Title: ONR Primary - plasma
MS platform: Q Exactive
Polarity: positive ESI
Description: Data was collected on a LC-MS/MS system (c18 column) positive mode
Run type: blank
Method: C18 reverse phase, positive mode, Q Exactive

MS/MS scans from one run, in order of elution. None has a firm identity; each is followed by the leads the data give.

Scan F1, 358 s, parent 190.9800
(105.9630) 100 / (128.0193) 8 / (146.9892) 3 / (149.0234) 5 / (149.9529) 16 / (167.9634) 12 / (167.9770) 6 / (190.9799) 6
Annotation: Likely inorganic or metal-containing ion. (p = 0.80)

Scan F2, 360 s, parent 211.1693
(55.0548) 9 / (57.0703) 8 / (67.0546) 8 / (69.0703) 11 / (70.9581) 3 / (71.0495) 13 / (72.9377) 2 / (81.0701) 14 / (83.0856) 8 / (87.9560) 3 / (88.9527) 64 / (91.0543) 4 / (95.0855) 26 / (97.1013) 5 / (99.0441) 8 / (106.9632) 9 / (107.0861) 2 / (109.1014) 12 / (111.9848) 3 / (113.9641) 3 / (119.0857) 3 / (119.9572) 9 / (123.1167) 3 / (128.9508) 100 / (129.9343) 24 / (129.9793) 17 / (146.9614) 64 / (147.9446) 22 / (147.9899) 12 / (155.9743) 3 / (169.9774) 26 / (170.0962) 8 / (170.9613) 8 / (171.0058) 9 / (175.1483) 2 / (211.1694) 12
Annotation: Best ion formula, uncertain: C13H23O2+. Much of the strong signal is not assigned to this ion.

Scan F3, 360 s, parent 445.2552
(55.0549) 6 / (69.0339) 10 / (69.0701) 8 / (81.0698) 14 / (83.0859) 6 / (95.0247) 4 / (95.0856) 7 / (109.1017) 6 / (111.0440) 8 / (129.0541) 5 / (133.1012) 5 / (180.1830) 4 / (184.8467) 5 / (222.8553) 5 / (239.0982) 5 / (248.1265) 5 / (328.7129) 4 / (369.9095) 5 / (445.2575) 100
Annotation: Best ion formula, uncertain: C24H38NaO6+. This ion alone may not settle the call. (p = 0.80).
Assigned peaks: 55.0549 C4H7+; 69.0339 C4H5O+; 69.0701 C5H9+; 81.0698 C6H9+; 83.0859 C6H11+; 95.0856 C7H11+; 109.1017 C8H13+; 111.0440 C6H7O2+; 129.0541 C6H9O3+; 133.1012 C10H13+; 445.2575 C24H38NaO6+ precursor

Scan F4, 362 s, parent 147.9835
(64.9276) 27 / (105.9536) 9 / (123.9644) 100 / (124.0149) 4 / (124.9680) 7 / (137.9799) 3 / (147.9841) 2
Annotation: Likely inorganic or metal-containing ion. (p = 0.80)

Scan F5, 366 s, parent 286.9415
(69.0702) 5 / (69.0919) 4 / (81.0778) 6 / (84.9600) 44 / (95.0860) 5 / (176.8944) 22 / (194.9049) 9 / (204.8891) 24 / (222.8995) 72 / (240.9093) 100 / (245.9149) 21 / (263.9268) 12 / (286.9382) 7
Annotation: Likely inorganic or metal-containing ion. (p = 0.80)

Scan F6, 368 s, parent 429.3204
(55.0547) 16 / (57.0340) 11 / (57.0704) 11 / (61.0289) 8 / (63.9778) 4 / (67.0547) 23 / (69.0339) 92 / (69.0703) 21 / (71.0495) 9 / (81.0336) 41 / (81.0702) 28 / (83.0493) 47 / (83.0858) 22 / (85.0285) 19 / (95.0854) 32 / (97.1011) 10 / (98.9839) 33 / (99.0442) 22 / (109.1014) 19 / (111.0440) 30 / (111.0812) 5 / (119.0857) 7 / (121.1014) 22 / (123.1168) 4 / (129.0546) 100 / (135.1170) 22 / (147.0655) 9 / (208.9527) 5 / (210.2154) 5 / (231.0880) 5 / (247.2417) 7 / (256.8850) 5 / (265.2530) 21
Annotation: Tentatively Sorbitan monooleate, CCCCCCCCC=CCCCCCCCC(=O)OCC(O)C1OCC(O)C1O or a related isomer (C24H44O6, [M+H]+). Likely class: Fatty Acyls. (p = 0.52).
Assigned peaks: 55.0547 C4H7+; 57.0340 C3H5O+; 57.0704 C4H9+; 61.0289 C2H5O2+; 67.0547 C5H7+; 69.0339 C4H5O+; 69.0703 C5H9+; 71.0495 C4H7O+; 81.0336 C5H5O+; 81.0702 C6H9+; 83.0493 C5H7O+; 83.0858 C6H11+; 85.0285 C4H5O2+; 95.0854 C7H11+; 97.1011 C7H13+; 99.0442 C5H7O2+; 109.1014 C8H13+; 111.0440 C6H7O2+; 111.0812 C7H11O+; 119.0857 C9H11+; 121.1014 C9H13+; 123.1168 C9H15+; 129.0546 C6H9O3+; 135.1170 C10H15+; 147.0655 C6H11O4+; 247.2417 C18H31+ (loss of C6H14O6); 265.2530 C18H33O+ (loss of C6H12O5)
Structure candidates for C24H44O6 [M+H]+, most likely first: Sorbitan monooleate, CCCCCCCCC=CCCCCCCCC(=O)OCC(O)C1OCC(O)C1O 38%; CCCCCCCCC=CCCCCCCCC(=O)OC(CO)C1OCC(O)C1O 5%; not listed 57%

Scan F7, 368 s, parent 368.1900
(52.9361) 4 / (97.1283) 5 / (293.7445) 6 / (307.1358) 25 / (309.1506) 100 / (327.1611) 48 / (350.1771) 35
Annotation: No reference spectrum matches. Candidate ion formulas, none certain: C19H30NO4S+ 0.53. Top candidate: [M+H]+ of C19H29NO4S. Assuming C19H30NO4S+: peaks explained: 350.1771 C19H28NO3S+, 327.1611 C17H27O4S+, 309.1506 C17H25O3S+, 307.1358 C17H23O3S+.

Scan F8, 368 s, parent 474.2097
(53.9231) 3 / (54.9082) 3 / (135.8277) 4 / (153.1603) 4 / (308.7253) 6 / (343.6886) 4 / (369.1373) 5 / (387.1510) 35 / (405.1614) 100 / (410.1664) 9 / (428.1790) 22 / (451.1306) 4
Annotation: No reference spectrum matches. Candidate ion formulas, none certain: C18H37NO11P+ 0.09.

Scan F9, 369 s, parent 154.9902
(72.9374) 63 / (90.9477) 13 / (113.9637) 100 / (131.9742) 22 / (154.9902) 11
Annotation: Likely inorganic or metal-containing ion. (p = 0.80)

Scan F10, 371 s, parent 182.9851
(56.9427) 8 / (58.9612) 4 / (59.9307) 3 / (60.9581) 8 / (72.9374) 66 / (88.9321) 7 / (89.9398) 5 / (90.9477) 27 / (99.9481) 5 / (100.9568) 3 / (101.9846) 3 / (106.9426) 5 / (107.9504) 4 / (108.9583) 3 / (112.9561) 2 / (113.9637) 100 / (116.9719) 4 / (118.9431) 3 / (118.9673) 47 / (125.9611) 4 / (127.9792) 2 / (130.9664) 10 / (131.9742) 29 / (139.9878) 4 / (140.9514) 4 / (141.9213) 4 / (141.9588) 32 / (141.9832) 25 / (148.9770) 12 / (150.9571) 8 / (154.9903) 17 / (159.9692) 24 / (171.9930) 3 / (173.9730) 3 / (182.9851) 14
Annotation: Likely inorganic or metal-containing ion. (p = 0.80)

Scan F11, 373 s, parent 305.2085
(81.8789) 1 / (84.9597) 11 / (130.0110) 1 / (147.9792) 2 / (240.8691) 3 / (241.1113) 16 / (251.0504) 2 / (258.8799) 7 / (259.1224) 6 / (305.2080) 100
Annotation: The ion is C17H30NaO3+. This ion alone may not settle the call.

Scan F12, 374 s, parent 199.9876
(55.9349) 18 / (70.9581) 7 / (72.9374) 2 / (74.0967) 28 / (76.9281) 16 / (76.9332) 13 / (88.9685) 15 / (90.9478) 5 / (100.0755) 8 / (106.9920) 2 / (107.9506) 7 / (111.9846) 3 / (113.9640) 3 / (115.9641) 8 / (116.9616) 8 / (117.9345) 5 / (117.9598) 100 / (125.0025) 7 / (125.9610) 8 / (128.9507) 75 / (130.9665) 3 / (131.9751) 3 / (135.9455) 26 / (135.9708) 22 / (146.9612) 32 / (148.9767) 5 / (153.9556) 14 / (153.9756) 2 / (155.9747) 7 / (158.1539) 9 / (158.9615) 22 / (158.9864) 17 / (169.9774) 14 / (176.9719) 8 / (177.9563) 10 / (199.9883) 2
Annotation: Likely inorganic or metal-containing ion. (p = 0.80)

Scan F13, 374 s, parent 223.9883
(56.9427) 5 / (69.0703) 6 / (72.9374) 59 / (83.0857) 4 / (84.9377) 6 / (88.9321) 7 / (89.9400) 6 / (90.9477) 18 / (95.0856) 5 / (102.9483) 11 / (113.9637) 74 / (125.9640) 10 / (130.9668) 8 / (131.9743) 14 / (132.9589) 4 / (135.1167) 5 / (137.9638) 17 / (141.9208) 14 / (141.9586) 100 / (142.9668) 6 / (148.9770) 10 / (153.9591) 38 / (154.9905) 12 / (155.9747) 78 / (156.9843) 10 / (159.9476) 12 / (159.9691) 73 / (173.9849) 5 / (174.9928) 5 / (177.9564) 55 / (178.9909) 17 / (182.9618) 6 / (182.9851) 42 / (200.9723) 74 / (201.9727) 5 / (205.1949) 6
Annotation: Likely inorganic or metal-containing ion. (p = 0.80)

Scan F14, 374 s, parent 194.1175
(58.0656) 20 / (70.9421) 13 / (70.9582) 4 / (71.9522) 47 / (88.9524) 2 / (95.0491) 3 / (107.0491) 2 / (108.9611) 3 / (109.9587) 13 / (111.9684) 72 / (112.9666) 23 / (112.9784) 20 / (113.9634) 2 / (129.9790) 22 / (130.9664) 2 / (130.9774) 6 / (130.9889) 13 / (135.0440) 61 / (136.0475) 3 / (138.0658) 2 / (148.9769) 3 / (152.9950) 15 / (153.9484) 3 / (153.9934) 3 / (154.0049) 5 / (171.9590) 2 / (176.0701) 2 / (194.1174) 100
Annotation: C11H16NO2+; most likely C11H16NO2 as [M]+. No structure assigned. Much of the strong signal is not assigned to this ion.

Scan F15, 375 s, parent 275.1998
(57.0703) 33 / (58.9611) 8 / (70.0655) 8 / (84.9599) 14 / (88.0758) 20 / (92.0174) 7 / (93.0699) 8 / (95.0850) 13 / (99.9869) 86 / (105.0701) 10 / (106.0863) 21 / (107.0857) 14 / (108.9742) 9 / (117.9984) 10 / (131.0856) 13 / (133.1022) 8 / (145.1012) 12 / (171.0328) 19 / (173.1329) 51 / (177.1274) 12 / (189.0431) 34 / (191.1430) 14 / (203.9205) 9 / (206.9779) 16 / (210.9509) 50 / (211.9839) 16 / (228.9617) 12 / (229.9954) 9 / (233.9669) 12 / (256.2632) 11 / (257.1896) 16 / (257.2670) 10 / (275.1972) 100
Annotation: The ion is C18H27O2+. A better scan would help confirm this.

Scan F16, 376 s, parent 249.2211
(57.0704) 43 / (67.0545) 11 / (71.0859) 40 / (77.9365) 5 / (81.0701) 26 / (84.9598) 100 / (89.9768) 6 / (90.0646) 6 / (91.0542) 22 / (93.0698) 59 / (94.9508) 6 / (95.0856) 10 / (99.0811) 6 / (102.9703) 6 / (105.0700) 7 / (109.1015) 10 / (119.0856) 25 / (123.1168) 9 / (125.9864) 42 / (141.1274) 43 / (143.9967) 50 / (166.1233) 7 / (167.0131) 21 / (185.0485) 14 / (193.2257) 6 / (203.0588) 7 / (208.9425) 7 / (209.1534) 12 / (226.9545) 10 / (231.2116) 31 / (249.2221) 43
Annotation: The ion is C17H29O+. A better scan would help confirm this. (p = 0.93).
Assigned peaks: 57.0704 C4H9+ (loss of C13H20O); 67.0545 C5H7+ (loss of C12H22O); 71.0859 C5H11+ (loss of C12H18O); 81.0701 C6H9+ (loss of C11H20O); 91.0542 C7H7+ (loss of C10H22O); 93.0698 C7H9+ (loss of C10H20O); 95.0856 C7H11+ (loss of C10H18O); 99.0811 C6H11O+ (loss of C11H18); 105.0700 C8H9+ (loss of C9H20O); 109.1015 C8H13+ (loss of C9H16O); 119.0856 C9H11+ (loss of C8H18O); 123.1168 C9H15+ (loss of C8H14O); 141.1274 C9H17O+ (loss of C8H12); 231.2116 C17H27+ (loss of H2O); 249.2221 C17H29O+ precursor
